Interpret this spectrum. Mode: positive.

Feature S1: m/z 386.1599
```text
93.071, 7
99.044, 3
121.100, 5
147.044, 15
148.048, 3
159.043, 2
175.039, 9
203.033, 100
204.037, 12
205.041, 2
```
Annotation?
Tentative composition C21H24NO6+. Elutes at 3.3 min.
Peaks:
  m/z 93.071 C7H9+
  m/z 121.100 C9H13+
  m/z 147.044 C9H7O2+
  m/z 175.039 C10H7O3+
  m/z 203.033 C11H7O4+
Chance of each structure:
  CC(=CCOc1c2occc2cc2ccc(=O)oc12)CC1CC(C)C(=O)O1 as [M+NH4]+, p=0.13
  CC(=CCOc1c2ccoc2cc2oc(=O)ccc12)CCC(N=O)C(C)(C)O as [M+H]+, p=0.09
  CC(=CCOc1c2ccoc2cc2oc(=O)ccc12)CC1CC(C)C(=O)O1 as [M+NH4]+, p=0.05
  none of these, p=0.73

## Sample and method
Instrument: Maxis II HD Bruker q-TOF
This injection: run type: standard
Project: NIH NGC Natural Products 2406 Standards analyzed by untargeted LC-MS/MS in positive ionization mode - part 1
